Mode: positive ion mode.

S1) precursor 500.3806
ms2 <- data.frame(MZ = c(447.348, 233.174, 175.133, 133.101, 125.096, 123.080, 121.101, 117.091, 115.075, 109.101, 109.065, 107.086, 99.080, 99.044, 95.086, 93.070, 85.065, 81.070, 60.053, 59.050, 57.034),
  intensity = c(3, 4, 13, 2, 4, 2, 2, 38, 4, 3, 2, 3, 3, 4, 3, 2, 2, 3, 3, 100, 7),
  ion = c(NA, "C12H25O4+", "C9H19O3+", NA, NA, NA, NA, "C6H13O2+", NA, NA, NA, NA, NA, NA, NA, NA, NA, NA, NA, "C3H7O+", "C3H5O+"))
Identity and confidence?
[M+NH4]+ of C24H50O9; best candidate, uncertain: PPG (8), CC(O)COC(C)COC(C)COC(C)COC(C)COC(C)COC(C)COC(C)CO. Eluted at 187 s.
Chance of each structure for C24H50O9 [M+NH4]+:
- PPG (8), CC(O)COC(C)COC(C)COC(C)COC(C)COC(C)COC(C)COC(C)CO: 59%
- CC(O)COC(C)COC(C)COC(C)COCC(C)OCC(C)OCC(C)OCC(C)O: 8%
- not listed: 33%

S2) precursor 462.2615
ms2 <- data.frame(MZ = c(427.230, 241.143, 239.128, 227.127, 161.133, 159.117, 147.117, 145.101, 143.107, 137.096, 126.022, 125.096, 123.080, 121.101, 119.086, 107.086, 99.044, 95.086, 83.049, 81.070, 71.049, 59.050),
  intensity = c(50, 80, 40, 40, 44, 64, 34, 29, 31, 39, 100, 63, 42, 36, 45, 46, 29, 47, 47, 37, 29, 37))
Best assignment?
By mass alone: 161.133 C12H17+, 159.117 C12H15+, 147.117 C11H15+, 145.101 C11H13+, 119.086 C9H11+, 107.086 C8H11+, 95.086 C7H11+, 83.049 C5H7O+, 81.070 C6H9+, 71.049 C4H7O+, 59.050 C3H7O+. No formula scored well. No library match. Eluted at 187 s.

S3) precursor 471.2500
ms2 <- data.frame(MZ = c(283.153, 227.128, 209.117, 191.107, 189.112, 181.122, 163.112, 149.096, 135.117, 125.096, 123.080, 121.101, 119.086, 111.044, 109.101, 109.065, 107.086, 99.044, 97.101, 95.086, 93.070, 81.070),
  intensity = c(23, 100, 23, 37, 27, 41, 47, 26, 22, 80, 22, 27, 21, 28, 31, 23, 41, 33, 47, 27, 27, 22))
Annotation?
By mass alone: 135.117 C10H15+, 119.086 C9H11+, 109.101 C8H13+, 107.086 C8H11+, 97.101 C7H13+, 95.086 C7H11+, 93.070 C7H9+, 81.070 C6H9+. Tentative formulas, best first: C24H40O7P+ (100% of fragment height); C26H35N2O6+ (100% of fragment height). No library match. Eluted at 188 s.

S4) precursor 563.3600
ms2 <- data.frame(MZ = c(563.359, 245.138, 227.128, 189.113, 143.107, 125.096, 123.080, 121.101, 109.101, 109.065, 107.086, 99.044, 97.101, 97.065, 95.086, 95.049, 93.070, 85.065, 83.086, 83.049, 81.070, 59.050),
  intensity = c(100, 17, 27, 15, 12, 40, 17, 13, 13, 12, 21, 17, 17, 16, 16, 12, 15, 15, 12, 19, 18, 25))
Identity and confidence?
By mass alone: 109.101 C8H13+, 109.065 C7H9O+, 107.086 C8H11+, 97.101 C7H13+, 97.065 C6H9O+, 95.086 C7H11+, 93.070 C7H9+, 85.065 C5H9O+, 83.086 C6H11+, 83.049 C5H7O+, 81.070 C6H9+, 59.050 C3H7O+. Tentative formulas, best first: C32H51O8+ (100% of fragment height). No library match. Eluted at 188 s.

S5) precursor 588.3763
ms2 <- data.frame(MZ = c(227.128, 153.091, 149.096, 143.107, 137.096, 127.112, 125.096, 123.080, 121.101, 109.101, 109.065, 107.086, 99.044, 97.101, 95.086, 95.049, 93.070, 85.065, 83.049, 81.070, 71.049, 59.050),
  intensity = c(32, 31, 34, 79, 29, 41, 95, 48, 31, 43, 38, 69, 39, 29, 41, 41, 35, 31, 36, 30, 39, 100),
  ion = c("C12H19O4+", "C9H13O2+", "C10H13O+", "C8H15O2+", "C9H13O+", "C8H15O+", "C8H13O+", "C8H11O+", NA, "C8H13+", "C7H9O+", "C8H11+", "C5H7O2+", "C7H13+", "C7H11+", "C6H7O+", "C7H9+", "C5H9O+", "C5H7O+", "C6H9+", "C4H7O+", "C3H7O+"))
Identity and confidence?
Likely formula C30H50O10 ([M+NH4]+, ion C30H54NO10+). A better scan would help confirm this. Eluted at 189 s.

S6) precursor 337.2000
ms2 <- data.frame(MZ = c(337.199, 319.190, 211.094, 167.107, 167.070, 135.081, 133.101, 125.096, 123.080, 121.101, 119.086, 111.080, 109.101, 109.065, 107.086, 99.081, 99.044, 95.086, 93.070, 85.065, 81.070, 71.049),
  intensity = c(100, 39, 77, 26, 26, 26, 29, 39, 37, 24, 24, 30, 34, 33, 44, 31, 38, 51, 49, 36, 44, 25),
  ion = c("C19H29O5+ (precursor)", "C19H27O4+ (H2O lost)", NA, "C10H15O2+ (C9H14O3 lost)", "C9H11O3+ (C10H18O2 lost)", "C9H11O+", "C10H13+", "C8H13O+", "C8H11O+", NA, "C9H11+", "C7H11O+", "C8H13+", "C7H9O+", "C8H11+", "C6H11O+", "C5H7O2+", "C7H11+", "C7H9+", "C5H9O+", "C6H9+", "C4H7O+"))
Best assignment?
Likely formula C19H28O5 ([M+H]+, ion C19H29O5+). A better scan would help confirm this. Eluted at 189 s.

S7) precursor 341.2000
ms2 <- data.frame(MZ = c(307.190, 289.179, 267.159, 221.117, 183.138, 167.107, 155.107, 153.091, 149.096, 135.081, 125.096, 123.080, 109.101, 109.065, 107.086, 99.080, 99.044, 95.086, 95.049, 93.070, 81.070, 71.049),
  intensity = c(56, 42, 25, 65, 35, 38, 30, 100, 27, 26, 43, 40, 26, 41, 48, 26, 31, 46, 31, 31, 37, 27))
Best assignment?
By mass alone: 149.096 C10H13O+, 125.096 C8H13O+, 109.101 C8H13+, 107.086 C8H11+, 95.086 C7H11+, 93.070 C7H9+, 81.070 C6H9+, 71.049 C4H7O+. No formula scored well. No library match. Eluted at 189 s.

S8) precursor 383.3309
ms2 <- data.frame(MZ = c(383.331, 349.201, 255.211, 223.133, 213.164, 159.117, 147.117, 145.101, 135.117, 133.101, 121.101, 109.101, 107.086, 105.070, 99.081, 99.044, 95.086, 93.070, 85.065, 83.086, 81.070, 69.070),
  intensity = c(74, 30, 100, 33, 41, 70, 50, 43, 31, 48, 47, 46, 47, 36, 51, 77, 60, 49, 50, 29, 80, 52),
  ion = c("C27H43O+ (precursor)", NA, "C19H27+ (C8H16O lost)", NA, "C16H21+ (C11H22O lost)", "C12H15+", "C11H15+", "C11H13+", "C10H15+", "C10H13+", NA, "C8H13+", "C8H11+", "C8H9+", "C6H11O+", NA, "C7H11+", "C7H9+", "C5H9O+", "C6H11+", "C6H9+", "C5H9+"))
Best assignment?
Best ion formula, uncertain: C27H43O+. Likely class: Steroids and steroid derivatives. Eluted at 190 s.

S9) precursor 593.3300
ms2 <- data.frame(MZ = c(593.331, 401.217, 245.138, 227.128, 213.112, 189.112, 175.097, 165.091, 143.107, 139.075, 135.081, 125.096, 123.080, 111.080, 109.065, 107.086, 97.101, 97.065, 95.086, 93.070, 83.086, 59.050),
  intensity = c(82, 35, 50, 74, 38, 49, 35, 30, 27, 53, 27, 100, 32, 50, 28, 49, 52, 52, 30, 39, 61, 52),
  ion = c("C30H50NaO10+ (precursor)", NA, "C12H21O5+", "C12H19O4+", "C11H17O4+", "C9H17O4+", "C8H15O4+", "C10H13O2+", "C8H15O2+", "C8H11O2+", "C9H11O+", "C8H13O+", "C8H11O+", "C7H11O+", "C7H9O+", "C8H11+", "C7H13+", "C6H9O+", "C7H11+", "C7H9+", "C6H11+", "C3H7O+"))
Identity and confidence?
Likely formula C30H50O10 ([M+Na]+, ion C30H50NaO10+). Another ion of the same compound would help confirm this. Eluted at 190 s.

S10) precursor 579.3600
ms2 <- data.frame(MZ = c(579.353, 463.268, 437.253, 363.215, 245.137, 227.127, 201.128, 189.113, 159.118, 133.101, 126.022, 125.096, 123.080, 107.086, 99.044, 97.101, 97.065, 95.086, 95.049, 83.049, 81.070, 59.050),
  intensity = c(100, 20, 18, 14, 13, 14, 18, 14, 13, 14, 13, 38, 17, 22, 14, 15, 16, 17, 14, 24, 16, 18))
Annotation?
By mass alone: 159.118 C12H15+, 133.101 C10H13+, 125.096 C8H13O+, 107.086 C8H11+, 97.101 C7H13+, 95.086 C7H11+, 95.049 C6H7O+, 83.049 C5H7O+, 81.070 C6H9+, 59.050 C3H7O+. No formula scored well. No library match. Eluted at 190 s.

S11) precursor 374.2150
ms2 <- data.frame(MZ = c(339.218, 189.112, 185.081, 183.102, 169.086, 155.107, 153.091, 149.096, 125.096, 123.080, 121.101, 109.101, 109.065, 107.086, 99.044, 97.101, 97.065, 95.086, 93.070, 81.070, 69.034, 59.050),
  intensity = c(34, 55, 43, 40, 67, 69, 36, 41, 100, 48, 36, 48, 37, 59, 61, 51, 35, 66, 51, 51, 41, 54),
  ion = c(NA, "C9H17O4+ (C9H15NO3 lost)", "C9H13O4+ (C9H19NO3 lost)", "C10H15O3+ (C8H17NO4 lost)", "C9H13O3+", "C9H15O2+", "C9H13O2+", "C10H13O+", "C8H13O+", "C8H11O+", NA, "C8H13+", "C7H9O+", "C8H11+", "C5H7O2+", "C7H13+", "C6H9O+", "C7H11+", "C7H9+", "C6H9+", "C4H5O+", "C3H7O+"))
What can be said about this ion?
Best ion formula, uncertain: C18H32NO7+. A better scan would help confirm this. Eluted at 190 s.

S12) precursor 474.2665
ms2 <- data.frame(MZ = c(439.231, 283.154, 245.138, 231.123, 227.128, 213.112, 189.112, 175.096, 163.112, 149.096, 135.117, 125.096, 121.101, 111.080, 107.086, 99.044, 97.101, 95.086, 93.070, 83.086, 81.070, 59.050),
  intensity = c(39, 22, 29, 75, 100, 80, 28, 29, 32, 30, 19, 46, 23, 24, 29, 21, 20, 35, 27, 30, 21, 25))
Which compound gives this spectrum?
Losses from the precursor: H2O + NH3 to 439.231. By mass alone: 135.117 C10H15+, 107.086 C8H11+, 97.101 C7H13+, 95.086 C7H11+, 93.070 C7H9+, 83.086 C6H11+, 81.070 C6H9+, 59.050 C3H7O+. No formula scored well. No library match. Eluted at 191 s.

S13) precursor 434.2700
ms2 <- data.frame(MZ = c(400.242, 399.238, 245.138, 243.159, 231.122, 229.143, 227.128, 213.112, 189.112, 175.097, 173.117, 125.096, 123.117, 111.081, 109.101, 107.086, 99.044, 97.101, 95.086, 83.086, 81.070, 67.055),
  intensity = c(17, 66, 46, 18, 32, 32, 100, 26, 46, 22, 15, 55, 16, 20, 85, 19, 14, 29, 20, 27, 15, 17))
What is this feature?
By mass alone: 123.117 C9H15+, 109.101 C8H13+, 107.086 C8H11+, 97.101 C7H13+, 95.086 C7H11+, 83.086 C6H11+, 81.070 C6H9+, 67.055 C5H7+. No formula scored well. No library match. Eluted at 191 s.

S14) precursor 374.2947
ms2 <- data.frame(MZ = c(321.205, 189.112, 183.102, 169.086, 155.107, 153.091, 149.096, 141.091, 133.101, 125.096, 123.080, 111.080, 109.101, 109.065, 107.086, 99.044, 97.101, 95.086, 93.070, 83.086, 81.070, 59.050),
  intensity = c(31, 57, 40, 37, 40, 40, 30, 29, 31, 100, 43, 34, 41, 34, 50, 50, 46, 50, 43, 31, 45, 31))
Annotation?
By mass alone: 133.101 C10H13+, 109.101 C8H13+, 107.086 C8H11+, 97.101 C7H13+, 95.086 C7H11+, 93.070 C7H9+, 83.086 C6H11+, 81.070 C6H9+, 59.050 C3H7O+. No formula scored well. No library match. Eluted at 191 s.

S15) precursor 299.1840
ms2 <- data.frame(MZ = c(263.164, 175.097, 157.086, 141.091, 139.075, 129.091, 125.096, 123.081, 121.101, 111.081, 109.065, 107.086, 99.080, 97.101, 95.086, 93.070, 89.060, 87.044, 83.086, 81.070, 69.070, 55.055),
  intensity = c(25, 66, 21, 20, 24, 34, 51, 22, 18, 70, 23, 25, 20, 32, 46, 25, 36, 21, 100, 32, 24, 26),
  ion = c("C16H23O3+ (2 H2O lost)", "C8H15O4+ (C8H12O lost)", "C8H13O3+ (C8H14O2 lost)", "C8H13O2+ (C8H14O3 lost)", "C8H11O2+ (C8H16O3 lost)", "C7H13O2+ (C9H14O3 lost)", "C8H13O+ (C8H14O4 lost)", "C8H11O+ (C8H16O4 lost)", NA, "C7H11O+ (C9H16O4 lost)", "C7H9O+ (C9H18O4 lost)", "C8H11+ (C8H16O5 lost)", "C6H11O+", "C7H13+", "C7H11+", "C7H9+", "C4H9O2+", "C4H7O2+", "C6H11+", "C6H9+", "C5H9+", "C4H7+"))
Annotation?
Best ion formula, uncertain: C16H27O5+. Eluted at 191 s.

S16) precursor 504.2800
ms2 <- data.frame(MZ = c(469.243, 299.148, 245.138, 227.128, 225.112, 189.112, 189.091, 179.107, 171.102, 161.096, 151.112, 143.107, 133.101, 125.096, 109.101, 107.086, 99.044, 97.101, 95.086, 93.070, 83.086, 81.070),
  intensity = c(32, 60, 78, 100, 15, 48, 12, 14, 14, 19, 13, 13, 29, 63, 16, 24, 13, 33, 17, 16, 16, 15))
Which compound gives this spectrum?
Losses from the precursor: H2O + NH3 to 469.243. Tentative formulas, best first: C24H42NO10+ (100% of fragment height). Top candidate: [M+NH4]+ of C24H38O10. If C24H42NO10+: assigned ions: 469.243 C24H37O9+, 299.148 C15H23O6+, 245.138 C12H21O5+, 227.128 C12H19O4+, 225.112 C12H17O4+, 189.112 C9H17O4+, 189.091 C12H13O2+, 179.107 C11H15O2+, 171.102 C9H15O3+, 161.096 C11H13O+, 151.112 C10H15O+, 143.107 C8H15O2+, 133.101 C10H13+, 125.096 C8H13O+, 109.101 C8H13+, 107.086 C8H11+, 99.044 C5H7O2+, 97.101 C7H13+, 95.086 C7H11+, 93.070 C7H9+, 83.086 C6H11+, 81.070 C6H9+. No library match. Eluted at 191 s.

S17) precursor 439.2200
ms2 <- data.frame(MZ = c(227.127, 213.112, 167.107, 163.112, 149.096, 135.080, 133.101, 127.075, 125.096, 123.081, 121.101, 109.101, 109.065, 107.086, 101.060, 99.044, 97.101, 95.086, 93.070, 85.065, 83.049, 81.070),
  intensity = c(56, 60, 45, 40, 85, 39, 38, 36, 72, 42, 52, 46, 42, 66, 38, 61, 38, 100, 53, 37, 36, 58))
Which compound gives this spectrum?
By mass alone: 133.101 C10H13+, 109.101 C8H13+, 107.086 C8H11+, 99.044 C5H7O2+, 97.101 C7H13+, 95.086 C7H11+, 93.070 C7H9+, 85.065 C5H9O+, 83.049 C5H7O+, 81.070 C6H9+. No formula scored well. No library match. Eluted at 192 s.

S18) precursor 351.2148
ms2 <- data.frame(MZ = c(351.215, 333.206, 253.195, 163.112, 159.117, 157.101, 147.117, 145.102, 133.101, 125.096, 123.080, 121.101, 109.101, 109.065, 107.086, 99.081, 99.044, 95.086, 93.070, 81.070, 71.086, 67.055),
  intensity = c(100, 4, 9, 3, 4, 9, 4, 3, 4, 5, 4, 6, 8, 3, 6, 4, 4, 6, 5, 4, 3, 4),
  ion = c("C20H31O5+ (precursor)", "C20H29O4+ (H2O lost)", "C19H25+ (CH6O5 lost)", "C11H15O+ (C9H16O4 lost)", "C12H15+ (C8H16O5 lost)", "C12H13+ (C8H18O5 lost)", "C11H15+", "C11H13+", "C10H13+", "C8H13O+", "C8H11O+", NA, "C8H13+", "C7H9O+", "C8H11+", "C6H11O+", "C5H7O2+", "C7H11+", "C7H9+", "C6H9+", "C5H11+", "C5H7+"))
Annotation?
The ion is C20H31O5+. A better scan would help confirm this. Eluted at 192 s.

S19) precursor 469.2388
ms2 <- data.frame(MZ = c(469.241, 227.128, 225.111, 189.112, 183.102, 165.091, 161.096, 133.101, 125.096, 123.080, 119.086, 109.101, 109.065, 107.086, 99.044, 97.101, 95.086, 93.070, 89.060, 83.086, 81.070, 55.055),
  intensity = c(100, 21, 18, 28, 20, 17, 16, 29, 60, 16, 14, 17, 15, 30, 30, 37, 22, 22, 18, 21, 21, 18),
  ion = c("C22H38NaO9+ (precursor)", "C12H19O4+", "C10H18NaO4+", "C9H17O4+", "C10H15O3+", "C10H13O2+", "C11H13O+", "C10H13+", "C8H13O+", "C8H11O+", "C9H11+", "C8H13+", "C7H9O+", "C8H11+", "C5H7O2+", "C7H13+", "C7H11+", "C7H9+", "C4H9O2+", "C6H11+", "C6H9+", "C4H7+"))
What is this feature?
Best ion formula, uncertain: C22H38NaO9+. Eluted at 192 s.

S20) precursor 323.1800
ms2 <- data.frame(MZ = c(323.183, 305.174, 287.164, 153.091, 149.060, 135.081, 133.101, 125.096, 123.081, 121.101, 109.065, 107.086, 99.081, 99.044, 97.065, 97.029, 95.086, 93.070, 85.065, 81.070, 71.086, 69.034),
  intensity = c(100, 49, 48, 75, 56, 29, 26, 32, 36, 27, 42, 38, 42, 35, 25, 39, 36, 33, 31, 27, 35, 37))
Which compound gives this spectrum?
By mass alone: 133.101 C10H13+, 125.096 C8H13O+, 107.086 C8H11+, 95.086 C7H11+, 93.070 C7H9+, 85.065 C5H9O+, 81.070 C6H9+, 71.086 C5H11+, 69.034 C4H5O+. No formula scored well. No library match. Eluted at 193 s.

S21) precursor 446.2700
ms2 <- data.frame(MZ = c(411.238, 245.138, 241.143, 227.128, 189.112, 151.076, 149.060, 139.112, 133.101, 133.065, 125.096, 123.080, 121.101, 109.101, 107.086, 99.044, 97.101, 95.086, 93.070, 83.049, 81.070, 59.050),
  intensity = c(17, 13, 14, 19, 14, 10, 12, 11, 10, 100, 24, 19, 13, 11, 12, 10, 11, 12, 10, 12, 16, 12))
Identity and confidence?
By mass alone: 133.101 C10H13+, 109.101 C8H13+, 107.086 C8H11+, 97.101 C7H13+, 95.086 C7H11+, 93.070 C7H9+, 83.049 C5H7O+, 81.070 C6H9+, 59.050 C3H7O+. No formula scored well. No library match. Eluted at 193 s.

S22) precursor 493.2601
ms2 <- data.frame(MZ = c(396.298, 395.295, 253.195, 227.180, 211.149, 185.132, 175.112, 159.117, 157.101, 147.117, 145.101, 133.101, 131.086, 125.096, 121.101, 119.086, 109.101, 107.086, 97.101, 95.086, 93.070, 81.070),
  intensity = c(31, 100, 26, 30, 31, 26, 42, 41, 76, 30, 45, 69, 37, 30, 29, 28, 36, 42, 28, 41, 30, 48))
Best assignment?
By mass alone: 159.117 C12H15+, 157.101 C12H13+, 147.117 C11H15+, 145.101 C11H13+, 133.101 C10H13+, 131.086 C10H11+, 119.086 C9H11+, 109.101 C8H13+, 107.086 C8H11+, 97.101 C7H13+, 95.086 C7H11+, 93.070 C7H9+, 81.070 C6H9+. Tentative formulas, best first: C27H41O6S+ (96% of fragment height). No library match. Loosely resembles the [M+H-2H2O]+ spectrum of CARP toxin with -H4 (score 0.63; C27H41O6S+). Eluted at 193 s.

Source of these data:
Organism: Homo sapiens
Acquired on: Q Exactive
Sample metadata: material: feces; time: day 1; extract: ethanol-water (9:1); method: C18 reverse phase, positive ESI, Q Exactive
